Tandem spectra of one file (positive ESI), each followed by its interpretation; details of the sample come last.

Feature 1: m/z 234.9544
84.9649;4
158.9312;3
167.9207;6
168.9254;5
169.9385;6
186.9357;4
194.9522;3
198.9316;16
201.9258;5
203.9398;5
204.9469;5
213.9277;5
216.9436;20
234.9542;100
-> Reads as inorganic or metal-containing ion. Confidence 0.80. RT = 0.0 min

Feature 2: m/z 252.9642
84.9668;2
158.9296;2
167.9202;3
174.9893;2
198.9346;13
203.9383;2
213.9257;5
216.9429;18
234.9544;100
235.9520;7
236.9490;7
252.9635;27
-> Reads as inorganic or metal-containing ion. Confidence 0.80. RT = 0.1 min

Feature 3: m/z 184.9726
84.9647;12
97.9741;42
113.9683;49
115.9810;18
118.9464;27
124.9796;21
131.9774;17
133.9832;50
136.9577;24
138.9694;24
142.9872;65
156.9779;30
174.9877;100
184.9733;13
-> Reads as inorganic or metal-containing ion. Confidence 0.80. RT = 0.1 min

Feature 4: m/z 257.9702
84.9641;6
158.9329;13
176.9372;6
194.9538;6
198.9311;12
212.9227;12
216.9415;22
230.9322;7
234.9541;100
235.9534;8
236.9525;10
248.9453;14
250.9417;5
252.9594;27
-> Reads as inorganic or metal-containing ion. Confidence 0.80. RT = 0.1 min

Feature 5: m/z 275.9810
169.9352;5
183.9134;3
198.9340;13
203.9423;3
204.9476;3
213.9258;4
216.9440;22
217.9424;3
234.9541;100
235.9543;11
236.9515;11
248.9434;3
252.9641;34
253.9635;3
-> Reads as inorganic or metal-containing ion. Confidence 0.80. RT = 0.1 min

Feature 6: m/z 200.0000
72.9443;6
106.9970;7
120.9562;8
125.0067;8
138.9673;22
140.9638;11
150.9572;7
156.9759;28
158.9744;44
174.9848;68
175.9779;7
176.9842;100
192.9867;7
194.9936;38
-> Reads as inorganic or metal-containing ion. Confidence 0.80. RT = 0.1 min

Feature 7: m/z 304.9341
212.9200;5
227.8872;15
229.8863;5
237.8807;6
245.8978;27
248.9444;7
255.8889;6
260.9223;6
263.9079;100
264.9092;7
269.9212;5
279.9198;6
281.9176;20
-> Reads as inorganic or metal-containing ion. Confidence 0.80. RT = 0.1 min

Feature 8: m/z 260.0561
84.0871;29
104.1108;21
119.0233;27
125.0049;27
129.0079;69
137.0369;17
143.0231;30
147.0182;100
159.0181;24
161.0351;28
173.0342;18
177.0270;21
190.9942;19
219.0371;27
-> No annotation. RT = 0.3 min

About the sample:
Organism: Mus musculus
Acquired on: impact
Preparation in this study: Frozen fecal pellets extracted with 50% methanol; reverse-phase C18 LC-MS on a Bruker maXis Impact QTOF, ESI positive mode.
Infection phase: pre
Health: healthy
Method: LC-MS C18 positive ESI, maXis Impact
Latitude and longitude as deposited: 32.84 N, 117.26 W
Extract: 50% methanol
Treatment: uninfected control
Material: feces
Time: day 0 post-infection
